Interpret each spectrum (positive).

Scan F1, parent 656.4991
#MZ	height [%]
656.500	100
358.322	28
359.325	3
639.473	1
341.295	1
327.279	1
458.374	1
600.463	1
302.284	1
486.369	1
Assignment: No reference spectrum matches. Tentative formulas, best first: C39H66N3O5+ (100% of fragment height). If C39H66N3O5+: main product ions: 639.473 C39H63N2O5+, 358.322 C23H40N3+. Retention time: 376 s.

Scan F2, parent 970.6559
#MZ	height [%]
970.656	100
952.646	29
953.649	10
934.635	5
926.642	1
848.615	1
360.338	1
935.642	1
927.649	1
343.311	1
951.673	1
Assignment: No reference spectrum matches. Formula: undetermined. Losses from the precursor: H2O to 952.646, 2 H2O to 934.635. Retention time: 380 s.

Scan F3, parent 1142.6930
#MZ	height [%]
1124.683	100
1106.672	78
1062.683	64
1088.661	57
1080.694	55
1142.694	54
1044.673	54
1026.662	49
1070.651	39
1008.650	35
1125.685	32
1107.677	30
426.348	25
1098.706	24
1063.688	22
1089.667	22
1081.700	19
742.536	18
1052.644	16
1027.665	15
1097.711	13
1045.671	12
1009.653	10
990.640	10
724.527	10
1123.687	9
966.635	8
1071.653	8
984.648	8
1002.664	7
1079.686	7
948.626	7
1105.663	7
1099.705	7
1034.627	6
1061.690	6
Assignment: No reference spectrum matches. Formula: undetermined. Losses from the precursor: H2O to 1124.683, 2 H2O to 1106.672, CO2 to 1098.706, 3 H2O to 1088.661. Retention time: 378 s.

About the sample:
Sample origin: Streptomyces sp.
Instrument: Q Exactive
Study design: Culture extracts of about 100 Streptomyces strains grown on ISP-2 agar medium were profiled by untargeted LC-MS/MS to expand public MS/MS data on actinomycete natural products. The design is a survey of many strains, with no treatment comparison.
Run details: method: C18 reversed phase, positive mode DDA, Q Exactive; medium: ISP-2 agar; time: 14 days; material: culture extract; extract: methanol
Title: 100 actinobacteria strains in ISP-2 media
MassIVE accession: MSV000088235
